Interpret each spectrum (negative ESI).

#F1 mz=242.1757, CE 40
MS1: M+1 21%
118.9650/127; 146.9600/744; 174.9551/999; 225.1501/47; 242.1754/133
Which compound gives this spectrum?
C13H24NO3-; most likely C13H25NO3 as [M-H]-. No structure assigned. Much of the strong signal is not assigned to this ion. Eluted at 8.1 min.

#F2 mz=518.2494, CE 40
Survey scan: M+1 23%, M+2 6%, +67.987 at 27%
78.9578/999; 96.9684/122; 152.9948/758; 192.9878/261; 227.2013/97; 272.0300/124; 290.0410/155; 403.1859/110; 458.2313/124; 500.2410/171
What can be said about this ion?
Tentatively the lipid LPS 16:0 (C22H44NO9P, [M+Na-2H]-). This ion alone may not settle the call. Eluted at 8.1 min.

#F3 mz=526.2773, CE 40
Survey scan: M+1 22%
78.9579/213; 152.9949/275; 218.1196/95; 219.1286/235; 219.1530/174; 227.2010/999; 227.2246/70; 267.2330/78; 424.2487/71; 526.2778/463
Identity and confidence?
Ion formula probably C23H45NO10P-. Class: Glycerophospholipids. Eluted at 8.1 min.

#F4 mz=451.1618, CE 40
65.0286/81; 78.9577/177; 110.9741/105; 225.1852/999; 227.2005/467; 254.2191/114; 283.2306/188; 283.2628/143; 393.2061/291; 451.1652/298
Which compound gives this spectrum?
Tentative formulas, best first: C21H28N2O7P- (score 0.09, explains 55%). The spectrum may be mixed. Eluted at 8.2 min.

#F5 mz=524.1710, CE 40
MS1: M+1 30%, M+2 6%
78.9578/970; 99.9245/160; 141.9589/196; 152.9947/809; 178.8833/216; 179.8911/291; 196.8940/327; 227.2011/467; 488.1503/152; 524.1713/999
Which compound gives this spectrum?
Precursor loses 2 H2O to 488.1503. Eluted at 8.2 min.

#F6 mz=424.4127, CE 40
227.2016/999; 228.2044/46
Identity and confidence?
Tentative formulas, best first: C27H54NO2- (score 0.50, explains 53%). The spectrum may be mixed. Eluted at 8.2 min.

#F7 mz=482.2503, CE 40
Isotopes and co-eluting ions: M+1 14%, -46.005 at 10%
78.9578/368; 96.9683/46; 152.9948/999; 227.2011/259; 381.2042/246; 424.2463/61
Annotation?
Fragments: 424.2463 C19H39NO7P-, 381.2042 C17H34O7P-, 227.2011 C14H27O2-, 152.9948 C3H6O5P-, 96.9683 H2O4P-, 78.9578 O3P-. Ion formula probably C21H41NO9P-. Class: Glycerophospholipids. Eluted at 8.2 min.

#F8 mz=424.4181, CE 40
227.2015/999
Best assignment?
Tentative formulas, best first: C27H54NO2- (score 0.46, explains 54%). The spectrum may be mixed. Eluted at 8.2 min.

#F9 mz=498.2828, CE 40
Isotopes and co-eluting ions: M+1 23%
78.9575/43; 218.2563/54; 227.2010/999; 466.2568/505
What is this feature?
Ion formula probably C22H45NO9P-. This ion alone may not settle the call. Eluted at 8.3 min.

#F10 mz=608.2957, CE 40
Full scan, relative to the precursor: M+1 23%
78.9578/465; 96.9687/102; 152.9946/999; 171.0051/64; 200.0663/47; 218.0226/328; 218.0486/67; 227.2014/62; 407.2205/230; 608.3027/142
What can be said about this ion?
Tentative formulas, best first: C31H47NO9P- (score 0.15, explains 83%). Eluted at 8.3 min.

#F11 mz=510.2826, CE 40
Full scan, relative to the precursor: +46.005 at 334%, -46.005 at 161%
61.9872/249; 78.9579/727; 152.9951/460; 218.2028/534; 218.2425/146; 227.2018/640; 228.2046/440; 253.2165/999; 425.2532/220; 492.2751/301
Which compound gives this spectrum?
Fragments: 253.2165 C16H29O2-, 78.9579 O3P-. Ion formula probably C23H45NO9P-. Eluted at 8.4 min.

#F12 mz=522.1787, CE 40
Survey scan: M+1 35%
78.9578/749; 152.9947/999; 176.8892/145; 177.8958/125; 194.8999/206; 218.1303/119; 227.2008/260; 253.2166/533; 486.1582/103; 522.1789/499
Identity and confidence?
Tentative formulas, best first: C28H29ClN3O5- (score 0.10, explains 65%). Precursor loses 2 H2O to 486.1582. Eluted at 8.4 min.

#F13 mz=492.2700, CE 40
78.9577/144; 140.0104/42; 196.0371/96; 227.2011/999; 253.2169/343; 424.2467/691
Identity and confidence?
Probably PE 18:1, C23H44NO8P, as [M-H]-. A better scan would help confirm this. The spectrum may be mixed. Eluted at 8.5 min.

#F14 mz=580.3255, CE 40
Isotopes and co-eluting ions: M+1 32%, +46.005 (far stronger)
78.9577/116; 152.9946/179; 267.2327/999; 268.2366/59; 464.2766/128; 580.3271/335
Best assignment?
Main product ions: 267.2327 C17H31O2-, 152.9946 C3H6O5P-. C27H51NO10P-; most likely C27H52NO10P as [M-H]-. No structure assigned. Eluted at 8.9 min.

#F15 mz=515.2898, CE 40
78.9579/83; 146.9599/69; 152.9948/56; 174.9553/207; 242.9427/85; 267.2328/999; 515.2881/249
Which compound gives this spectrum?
Ion formula probably C25H44N2O7P-. This ion alone may not settle the call. Eluted at 9.0 min.

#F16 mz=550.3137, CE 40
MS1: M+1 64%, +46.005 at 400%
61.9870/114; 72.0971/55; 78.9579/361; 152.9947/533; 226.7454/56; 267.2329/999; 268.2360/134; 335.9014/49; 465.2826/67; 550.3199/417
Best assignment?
No confident match or formula. Eluted at 9.2 min.

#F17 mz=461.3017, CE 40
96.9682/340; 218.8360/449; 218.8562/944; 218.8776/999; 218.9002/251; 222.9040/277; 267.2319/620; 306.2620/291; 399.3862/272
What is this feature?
Main product ions: 306.2620 C16H36NO4-, 267.2319 C17H31O2-. Ion formula probably C26H41N2O5-. Much of the strong signal is not assigned to this ion. Eluted at 9.2 min.

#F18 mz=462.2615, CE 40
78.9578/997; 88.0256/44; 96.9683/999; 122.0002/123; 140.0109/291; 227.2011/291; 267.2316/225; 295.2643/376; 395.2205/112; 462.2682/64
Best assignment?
Ion formula probably C22H41NO7P-. This ion alone may not settle the call. Eluted at 9.4 min.

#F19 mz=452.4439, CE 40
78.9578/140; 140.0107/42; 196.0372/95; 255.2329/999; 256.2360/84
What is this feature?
Tentative formulas, best first: C29H58NO2- (score 0.47, explains 39%). The spectrum may be mixed. Eluted at 9.4 min.

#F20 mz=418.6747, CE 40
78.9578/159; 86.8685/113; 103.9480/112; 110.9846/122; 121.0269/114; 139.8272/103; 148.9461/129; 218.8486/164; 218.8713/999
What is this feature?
Likely inorganic or metal-containing ion. Eluted at 9.4 min.

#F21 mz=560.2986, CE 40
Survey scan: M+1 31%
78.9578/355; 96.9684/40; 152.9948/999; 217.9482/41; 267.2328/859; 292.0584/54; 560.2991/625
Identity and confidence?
Fragments: 267.2328 C17H31O2-, 152.9948 C3H6O5P-, 78.9578 O3P-. C27H47NO9P-; most likely C27H48NO9P as [M-H]-. No structure assigned. Eluted at 9.6 min.

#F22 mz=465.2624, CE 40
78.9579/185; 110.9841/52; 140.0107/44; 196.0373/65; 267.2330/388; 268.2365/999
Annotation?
Ion formula probably C22H42O8P-. This ion alone may not settle the call. The spectrum may be mixed. Eluted at 9.6 min.

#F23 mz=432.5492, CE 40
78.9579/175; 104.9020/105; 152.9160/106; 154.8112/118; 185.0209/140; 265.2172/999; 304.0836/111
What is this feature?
Likely inorganic or metal-containing ion. A better scan would help confirm this. Eluted at 9.6 min.

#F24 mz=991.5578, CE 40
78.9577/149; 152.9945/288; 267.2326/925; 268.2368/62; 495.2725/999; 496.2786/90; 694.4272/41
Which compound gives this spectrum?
Probably LPG 17:1, C23H45O9P, as [2M-H]-. This ion alone may not settle the call. Eluted at 9.6 min.

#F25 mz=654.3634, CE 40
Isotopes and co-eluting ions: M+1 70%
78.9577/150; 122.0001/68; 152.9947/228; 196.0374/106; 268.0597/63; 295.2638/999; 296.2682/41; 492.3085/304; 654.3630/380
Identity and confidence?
Tentative formulas, best first: C30H57NO12P- (score 0.40, explains 80%). Precursor loses C6H10O5 to 492.3085. Eluted at 9.7 min.

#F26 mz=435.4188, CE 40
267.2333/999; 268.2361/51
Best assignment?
Tentative formulas, best first: C29H55O2- (score 0.74, explains 58%). If right, neutral C29H56O2, [M-H]-. The spectrum may be mixed. Eluted at 9.7 min.

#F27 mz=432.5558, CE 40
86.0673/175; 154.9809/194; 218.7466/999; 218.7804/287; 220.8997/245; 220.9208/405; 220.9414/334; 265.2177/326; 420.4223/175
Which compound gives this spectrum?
Likely inorganic or metal-containing ion. Eluted at 9.7 min.

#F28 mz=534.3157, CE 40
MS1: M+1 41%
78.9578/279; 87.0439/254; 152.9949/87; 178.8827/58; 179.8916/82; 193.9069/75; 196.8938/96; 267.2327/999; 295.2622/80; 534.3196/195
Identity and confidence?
C26H49NO8P-; most likely C26H50NO8P as [M-H]-. No structure assigned. Class: Glycerophospholipids. Eluted at 10.0 min.

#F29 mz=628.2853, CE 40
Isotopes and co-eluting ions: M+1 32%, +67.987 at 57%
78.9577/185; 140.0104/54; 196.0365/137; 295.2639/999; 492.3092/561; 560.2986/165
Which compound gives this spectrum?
Tentative formulas, best first: C30H47NO11P- (score 0.34, explains 76%). Eluted at 10.1 min.

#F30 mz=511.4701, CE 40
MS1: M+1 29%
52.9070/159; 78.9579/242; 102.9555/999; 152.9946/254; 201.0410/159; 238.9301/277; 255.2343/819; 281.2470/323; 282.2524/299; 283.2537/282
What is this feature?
Ion formula probably C32H63O4-. This ion alone may not settle the call. Much of the strong signal is not assigned to this ion. Eluted at 10.4 min.

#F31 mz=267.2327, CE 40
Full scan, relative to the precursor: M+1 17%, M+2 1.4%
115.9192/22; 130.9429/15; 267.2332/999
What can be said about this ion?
Ion formula probably C17H31O2-. Possibly formed in the source. Eluted at 10.6 min.

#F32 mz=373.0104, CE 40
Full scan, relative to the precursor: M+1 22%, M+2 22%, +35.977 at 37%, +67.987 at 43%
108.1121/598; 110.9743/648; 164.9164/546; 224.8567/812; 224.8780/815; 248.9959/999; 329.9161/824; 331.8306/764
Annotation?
Likely inorganic or metal-containing ion. Eluted at 10.8 min.

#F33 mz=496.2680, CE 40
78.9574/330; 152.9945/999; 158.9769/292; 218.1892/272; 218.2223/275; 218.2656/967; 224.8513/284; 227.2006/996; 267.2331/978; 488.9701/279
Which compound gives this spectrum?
Fragment formulas: 267.2331 C17H31O2-, 227.2006 C14H27O2-, 152.9945 C3H6O5P-. Tentatively the lipid LPS 16:0 (C22H44NO9P, [M-H]-). Eluted at 11.0 min.

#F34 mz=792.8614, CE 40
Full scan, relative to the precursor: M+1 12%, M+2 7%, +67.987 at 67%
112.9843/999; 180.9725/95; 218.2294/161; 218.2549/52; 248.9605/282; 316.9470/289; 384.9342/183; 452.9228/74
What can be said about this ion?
Reads as salt cluster ion (C12H8O20F6Na9-). Eluted at 11.1 min.

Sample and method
Organism or sample type: Edwardsiella tarda
Mass spectrometer: Agilent 6470A
Preparation in this study: Cells grown in M9 with or without Arg for 5 h, quenched in cold methanol, extracted with methanol, dried, redissolved in 80% methanol; Vanquish UHPLC with C18 column, Orbitrap MS, Compound Discoverer.
Medium: M9 minimal medium
Strain: ATCC 15947
Treatment: control (no arginine)
Time: 5 h
Material: Bacterial cells
Project: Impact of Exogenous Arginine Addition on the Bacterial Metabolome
